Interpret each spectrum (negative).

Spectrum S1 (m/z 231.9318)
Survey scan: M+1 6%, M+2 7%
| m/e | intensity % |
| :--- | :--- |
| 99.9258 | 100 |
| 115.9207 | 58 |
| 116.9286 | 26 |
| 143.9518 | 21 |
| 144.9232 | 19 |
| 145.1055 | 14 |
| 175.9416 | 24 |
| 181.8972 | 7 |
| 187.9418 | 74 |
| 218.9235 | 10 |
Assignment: Likely inorganic or metal-containing ion. Retention 5.4 min. Collision energy 57.

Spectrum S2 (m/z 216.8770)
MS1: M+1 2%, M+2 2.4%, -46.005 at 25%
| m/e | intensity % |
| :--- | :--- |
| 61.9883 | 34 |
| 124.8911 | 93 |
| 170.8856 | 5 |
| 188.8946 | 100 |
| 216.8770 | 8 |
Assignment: Likely inorganic or metal-containing ion. Retention 5.4 min. Collision energy 57.

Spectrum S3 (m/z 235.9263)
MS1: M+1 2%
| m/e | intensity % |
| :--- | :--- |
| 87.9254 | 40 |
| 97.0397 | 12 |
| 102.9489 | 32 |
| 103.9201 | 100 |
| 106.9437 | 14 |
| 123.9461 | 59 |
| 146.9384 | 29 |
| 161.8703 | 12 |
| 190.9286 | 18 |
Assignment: Likely inorganic or metal-containing ion. Retention 5.4 min. Collision energy 57.

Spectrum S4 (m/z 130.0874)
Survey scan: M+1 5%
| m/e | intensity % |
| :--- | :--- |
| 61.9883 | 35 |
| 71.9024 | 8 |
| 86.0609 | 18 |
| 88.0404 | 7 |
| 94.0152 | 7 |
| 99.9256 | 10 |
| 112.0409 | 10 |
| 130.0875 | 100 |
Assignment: The ion is C6H12NO2-. Retention 5.4 min. Collision energy 57.

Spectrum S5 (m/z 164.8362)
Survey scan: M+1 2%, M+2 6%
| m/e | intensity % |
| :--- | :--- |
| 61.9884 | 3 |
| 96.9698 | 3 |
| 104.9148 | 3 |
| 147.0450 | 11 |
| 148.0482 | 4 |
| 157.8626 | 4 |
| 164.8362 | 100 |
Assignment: Likely inorganic or metal-containing ion. A better scan would help confirm this. Retention 5.4 min. Collision energy 57.

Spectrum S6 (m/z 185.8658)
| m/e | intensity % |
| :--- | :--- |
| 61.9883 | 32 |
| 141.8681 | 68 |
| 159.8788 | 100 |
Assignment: Likely inorganic or metal-containing ion. Retention 5.5 min. Collision energy 57.

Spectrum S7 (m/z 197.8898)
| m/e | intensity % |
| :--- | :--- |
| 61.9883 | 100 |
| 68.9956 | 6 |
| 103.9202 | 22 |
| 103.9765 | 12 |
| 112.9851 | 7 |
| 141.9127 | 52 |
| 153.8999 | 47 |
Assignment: Likely inorganic or metal-containing ion. Retention 5.5 min. Collision energy 57.

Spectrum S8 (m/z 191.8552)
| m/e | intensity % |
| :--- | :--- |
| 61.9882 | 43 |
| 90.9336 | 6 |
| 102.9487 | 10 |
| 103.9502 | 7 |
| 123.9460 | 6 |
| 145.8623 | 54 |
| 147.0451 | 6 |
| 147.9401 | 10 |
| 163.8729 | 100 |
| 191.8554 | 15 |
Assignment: Likely inorganic or metal-containing ion. Retention 5.5 min. Collision energy 57.

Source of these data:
Source given for the study: Eggerthella lenta
Instrument: Thermo Q Exactive HF hybrid Orbitrap
This injection: strain: c; material: Bacterial culture supernatant; chromatography: HILIC; ACQUITY UPLC BEH Amide (150 x 2.1mm,1.7um)
Data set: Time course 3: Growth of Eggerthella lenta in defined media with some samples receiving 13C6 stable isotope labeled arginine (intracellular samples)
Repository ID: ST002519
